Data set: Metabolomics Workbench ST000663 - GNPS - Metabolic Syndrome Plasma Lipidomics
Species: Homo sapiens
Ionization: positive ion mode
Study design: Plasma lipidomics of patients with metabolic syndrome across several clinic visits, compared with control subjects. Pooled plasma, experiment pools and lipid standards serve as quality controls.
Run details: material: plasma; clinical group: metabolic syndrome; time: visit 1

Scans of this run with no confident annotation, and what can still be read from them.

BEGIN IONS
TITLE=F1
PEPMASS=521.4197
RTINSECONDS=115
503.4114 100 C32H55O4+ (H2O lost)
521.4185 74 precursor
401.1984 52
467.3883 32 C32H51O2+ (3 H2O lost)
465.1797 30
259.0097 22
461.2014 20
405.3710 12 C27H49O2+
213.0512 11
485.4080 11
END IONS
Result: Ion formula probably C32H57O5+. (p = 0.60).
Candidates for C32H56O5 [M+H]+, with the chance of each: 38% CCCCCCCCOC(=O)CCC(C)C1CCC2C3C(O)CC4CC(O)CCC4(C)C3CC(O)C12C; 4% CC(C)CCCCCOC(=O)CCC(C)C1CCC2C3C(O)CC4CC(O)CCC4(C)C3CC(O)C12C; 58% none of these

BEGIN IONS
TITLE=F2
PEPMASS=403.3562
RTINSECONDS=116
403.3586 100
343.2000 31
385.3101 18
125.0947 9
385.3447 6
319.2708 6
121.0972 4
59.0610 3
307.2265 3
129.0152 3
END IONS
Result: Ion formula probably C27H47O2+.

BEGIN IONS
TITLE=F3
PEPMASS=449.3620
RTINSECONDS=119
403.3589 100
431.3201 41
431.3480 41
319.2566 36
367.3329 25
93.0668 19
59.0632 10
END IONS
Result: Ion formula probably C28H49O4+. Another ion of the same compound would help confirm this.

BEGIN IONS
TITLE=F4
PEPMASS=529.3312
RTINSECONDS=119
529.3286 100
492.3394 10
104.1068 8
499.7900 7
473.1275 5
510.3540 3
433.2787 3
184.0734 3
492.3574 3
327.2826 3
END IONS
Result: By mass alone: 104.1068 C5H14NO+. Possible markers: 104.1068 (choline). No confident formula. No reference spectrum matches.

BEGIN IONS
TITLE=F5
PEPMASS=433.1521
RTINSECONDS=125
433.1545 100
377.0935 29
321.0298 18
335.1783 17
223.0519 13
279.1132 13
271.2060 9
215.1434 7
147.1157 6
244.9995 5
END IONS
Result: Neutral losses: H3PO4 to 335.1783. Formula candidates: C24H27NaO4P+, score 0.09. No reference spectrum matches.

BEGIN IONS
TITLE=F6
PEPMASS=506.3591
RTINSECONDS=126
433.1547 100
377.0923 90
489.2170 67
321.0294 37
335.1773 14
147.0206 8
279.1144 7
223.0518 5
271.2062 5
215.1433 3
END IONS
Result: Ion formula probably C26H53NO6P+. Much of the strong signal is not assigned to this ion.

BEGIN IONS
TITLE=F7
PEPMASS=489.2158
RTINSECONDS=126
433.1533 100 C19H31O7P2+ (C4H8 lost)
377.0911 98 C15H23O7P2+
489.2179 52 precursor
321.0293 48 C11H15O7P2+
147.0200 19 C5H8O3P+
175.0132 5
241.0634 4
244.9982 4
117.0082 2
END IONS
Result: Ion formula probably C23H39O7P2+. Another ion of the same compound would help confirm this. (p = 0.66)

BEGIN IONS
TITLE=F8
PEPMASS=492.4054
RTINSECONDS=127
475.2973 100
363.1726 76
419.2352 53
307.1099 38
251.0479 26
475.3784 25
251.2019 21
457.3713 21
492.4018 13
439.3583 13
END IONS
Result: Neutral losses: NH3 to 475.3784, H2O + NH3 to 457.3713. No confident formula. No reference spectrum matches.

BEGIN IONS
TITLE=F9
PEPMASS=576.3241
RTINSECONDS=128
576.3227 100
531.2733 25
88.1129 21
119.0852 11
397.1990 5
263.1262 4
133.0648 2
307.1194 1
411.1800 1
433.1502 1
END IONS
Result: By mass alone: 119.0852 C9H11+, 88.1129 C5H14N+. Formula candidates: C26H52NNaO9P+, score 0.11. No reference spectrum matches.

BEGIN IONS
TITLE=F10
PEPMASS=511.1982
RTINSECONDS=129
511.1995 100 precursor
455.1367 48 C19H30NaO7P2+ (C4H8 lost)
184.0732 9 C9H12O4+•
104.1087 2
492.3360 2
125.0084 1
473.1409 1
END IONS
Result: Likely formula C23H38O7P2 ([M+Na]+, ion C23H38NaO7P2+). Another ion of the same compound would help confirm this. (p = 0.71)

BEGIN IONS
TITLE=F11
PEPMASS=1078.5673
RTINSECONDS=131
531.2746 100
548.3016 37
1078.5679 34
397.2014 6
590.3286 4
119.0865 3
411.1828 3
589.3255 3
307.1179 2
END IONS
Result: Ion formula probably C66H80NO12+. Another ion of the same compound would help confirm this. Much of the strong signal is not assigned to this ion.

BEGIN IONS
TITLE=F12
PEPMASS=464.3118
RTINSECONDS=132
464.3123 100 precursor
292.3015 24 C20H38N+
310.3124 20 C20H40NO+
446.3004 11 C23H45NO5P+ (H2O lost)
429.3418 6
345.2112 3
171.1360 3
390.2755 3 C20H41NO4P+ (C3H6O2 lost)
291.2013 3
411.3228 2
END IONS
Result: Likely the lipid LPE O-18:2 (C23H46NO6P, [M+H]+). This scan alone may not settle the call. (p = 0.87)

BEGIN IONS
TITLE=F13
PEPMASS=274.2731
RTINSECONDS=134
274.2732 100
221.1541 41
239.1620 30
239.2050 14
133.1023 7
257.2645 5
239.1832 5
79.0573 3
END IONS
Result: Ion formula probably C16H36NO2+.

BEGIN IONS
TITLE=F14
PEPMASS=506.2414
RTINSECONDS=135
377.0906 100 C15H23O7P2+
489.2148 85 C23H39O7P2+ (NH3 lost)
433.1532 50 C19H31O7P2+ (C4H11N lost)
321.0291 41 C11H15O7P2+
506.2357 12
147.0209 9 C5H8O3P+
175.0143 4
347.0792 3
241.0587 2
375.9020 2
END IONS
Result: Likely formula C23H38O7P2 ([M+NH4]+, ion C23H42NO7P2+). (p = 0.81).
Candidates for C23H38O7P2 [M+NH4]+, with the chance of each: 18% CC(C)(C)c1cc(C(C)(C)C)c(OP2OCC3(CO2)COP(=O)(O)OC3)c(C(C)(C)C)c1 (in silico); 82% none of these

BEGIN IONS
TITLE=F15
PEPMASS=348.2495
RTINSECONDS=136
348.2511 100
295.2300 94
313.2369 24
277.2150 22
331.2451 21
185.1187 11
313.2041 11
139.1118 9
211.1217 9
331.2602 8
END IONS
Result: Ion formula probably C19H35NNaO3+. Another ion of the same compound would help confirm this.

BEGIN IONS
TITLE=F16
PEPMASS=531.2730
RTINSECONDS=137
531.2751 100 precursor
119.0859 51 C9H11+
397.1996 13 C24H29O5+
133.0655 13 C9H9O+
307.1157 9
235.1457 6
471.2978 5
411.1905 5
472.2977 5
261.1044 5
END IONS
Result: Ion formula probably C33H39O6+. Another ion of the same compound would help confirm this. (p = 0.88)

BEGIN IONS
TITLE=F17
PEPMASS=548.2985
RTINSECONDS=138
531.2734 100 C33H39O6+ (NH3 lost)
119.0856 37 C9H11+
548.2995 14 precursor
263.1277 12 C15H19O4+
133.0640 10 C9H9O+
397.2010 10 C24H29O5+
411.1789 9 C24H27O6+
307.1184 8 C16H19O6+
279.1224 7 C15H19O5+
235.1484 4 C18H19+
END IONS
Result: Likely formula C33H38O6 ([M+NH4]+, ion C33H42NO6+). (p = 0.90)

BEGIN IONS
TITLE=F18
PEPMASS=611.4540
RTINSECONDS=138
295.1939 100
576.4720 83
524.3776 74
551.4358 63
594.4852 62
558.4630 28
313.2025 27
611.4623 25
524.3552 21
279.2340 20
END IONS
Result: Neutral losses: C2H4O2 to 551.4358. No confident formula. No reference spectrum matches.

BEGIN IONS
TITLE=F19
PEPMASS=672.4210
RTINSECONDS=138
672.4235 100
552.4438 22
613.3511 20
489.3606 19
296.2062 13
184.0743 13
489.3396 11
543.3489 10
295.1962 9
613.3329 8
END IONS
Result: Ion formula probably C33H64NNaO9P+.

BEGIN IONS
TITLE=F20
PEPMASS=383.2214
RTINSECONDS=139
119.0846 100 C9H11+
207.1009 30 C12H15O3+
263.1332 29
219.0535 13
172.9487 8
133.0681 7
END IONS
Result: Ion formula C24H31O4+; adduct and structure open. This scan alone may not settle the call. (p = 0.92)

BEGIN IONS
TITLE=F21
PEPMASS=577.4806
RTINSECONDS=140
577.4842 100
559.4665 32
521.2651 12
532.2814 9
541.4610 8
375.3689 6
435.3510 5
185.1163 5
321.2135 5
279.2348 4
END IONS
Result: Ion formula probably C36H65O5+. This scan alone may not settle the call.

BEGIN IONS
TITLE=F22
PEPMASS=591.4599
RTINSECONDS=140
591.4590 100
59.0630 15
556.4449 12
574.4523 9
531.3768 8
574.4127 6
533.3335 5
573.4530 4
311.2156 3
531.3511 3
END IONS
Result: Ion formula probably C34H64NaO6+. Another ion of the same compound would help confirm this.

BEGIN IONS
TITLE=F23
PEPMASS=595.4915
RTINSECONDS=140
577.4841 100 C36H65O5+ (H2O lost)
559.4756 59 C36H63O4+ (2 H2O lost)
595.4926 51 precursor
560.4745 49
435.3510 16
535.3807 13
405.3747 11 C27H49O2+
517.3474 9
421.3640 9
203.1872 8
END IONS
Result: Likely formula C36H66O6 ([M+H]+, ion C36H67O6+). This scan alone may not settle the call. (p = 0.72)

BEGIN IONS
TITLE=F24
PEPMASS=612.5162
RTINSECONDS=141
577.4832 100 C36H65O5+ (H2O + NH3 lost)
595.4952 57 C36H67O6+ (NH3 lost)
559.4720 52 C36H63O4+ (2 H2O + NH3 lost)
279.2328 20 C18H31O2+
525.3739 20
391.3591 19 C26H47O2+
435.3474 18
405.3706 11 C27H49O2+
612.5211 11 precursor
541.4613 7 C36H61O3+ (H9NO3 lost)
END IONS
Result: Likely formula C36H66O6 ([M+NH4]+, ion C36H70NO6+). (p = 0.86)

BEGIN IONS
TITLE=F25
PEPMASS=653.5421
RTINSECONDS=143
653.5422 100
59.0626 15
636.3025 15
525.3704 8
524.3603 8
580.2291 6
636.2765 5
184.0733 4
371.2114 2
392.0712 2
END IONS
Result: Ion formula probably C38H73N2O6+. Another ion of the same compound would help confirm this.

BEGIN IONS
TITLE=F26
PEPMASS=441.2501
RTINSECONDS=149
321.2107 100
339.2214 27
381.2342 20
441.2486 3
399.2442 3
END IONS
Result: Formula candidates: C20H43O6P2+, score 0.12. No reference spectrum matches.

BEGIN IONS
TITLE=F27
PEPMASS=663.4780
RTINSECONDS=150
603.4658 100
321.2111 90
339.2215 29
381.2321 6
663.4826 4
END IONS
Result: Ion formula probably C37H68NaO8+. Another ion of the same compound would help confirm this. Much of the strong signal is not assigned to this ion.

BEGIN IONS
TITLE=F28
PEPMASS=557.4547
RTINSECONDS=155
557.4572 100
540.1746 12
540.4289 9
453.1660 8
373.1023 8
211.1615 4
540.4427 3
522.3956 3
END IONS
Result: Ion formula probably C36H61O4+. This scan alone may not settle the call.

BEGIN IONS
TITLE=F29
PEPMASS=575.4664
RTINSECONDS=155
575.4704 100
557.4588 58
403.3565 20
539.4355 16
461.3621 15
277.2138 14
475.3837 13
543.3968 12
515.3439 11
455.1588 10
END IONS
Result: Ion formula probably C36H63O5+. This scan alone may not settle the call.

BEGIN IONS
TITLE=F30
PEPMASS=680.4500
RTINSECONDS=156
680.4482 100 precursor
184.0738 36 C5H15NO4P+
659.2975 3
659.2767 3
184.1090 2 C6H19NO3P+
514.1927 1
124.9981 1
END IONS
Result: Likely formula C34H66NO10P ([M+H]+, ion C34H67NO10P+). Class: Glycerophospholipids. (p = 0.81)

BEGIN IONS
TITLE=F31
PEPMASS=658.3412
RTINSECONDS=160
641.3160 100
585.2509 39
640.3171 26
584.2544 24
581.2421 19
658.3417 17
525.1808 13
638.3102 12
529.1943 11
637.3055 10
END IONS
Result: Neutral losses: NH3 to 641.3160. No confident formula. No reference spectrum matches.

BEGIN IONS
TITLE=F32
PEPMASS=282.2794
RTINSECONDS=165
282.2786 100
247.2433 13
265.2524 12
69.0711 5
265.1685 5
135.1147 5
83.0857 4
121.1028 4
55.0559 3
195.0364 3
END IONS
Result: Likely formula C18H35NO ([M+H]+, ion C18H36NO+).

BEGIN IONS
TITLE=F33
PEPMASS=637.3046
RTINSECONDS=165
637.3067 100 precursor
581.2431 63 C29H43O8P2+ (C4H8 lost)
525.1804 19 C25H35O8P2+
337.0239 6 C11H15O8P2+
393.0861 6 C15H23O8P2+
469.1201 4 C21H27O8P2+
END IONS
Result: Ion formula probably C33H51O8P2+. Another ion of the same compound would help confirm this. (p = 0.71)

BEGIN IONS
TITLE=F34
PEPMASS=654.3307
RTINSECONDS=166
637.3066 100 C33H51O8P2+ (NH3 lost)
581.2437 46 C29H43O8P2+ (C4H11N lost)
654.3338 15 precursor
525.1811 13 C25H35O8P2+
393.0880 4
337.0242 3
469.1194 2
END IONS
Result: Ion formula probably C33H54NO8P2+. (p = 0.51).
Candidates for C33H50O8P2 [M+NH4]+, with the chance of each: 38% CC(C)(C)c1ccc(OP2(=O)OCC3(CO2)COP(=O)(Oc2ccc(C(C)(C)C)cc2C(C)(C)C)OC3)c(C(C)(C)C)c1; 62% none of these
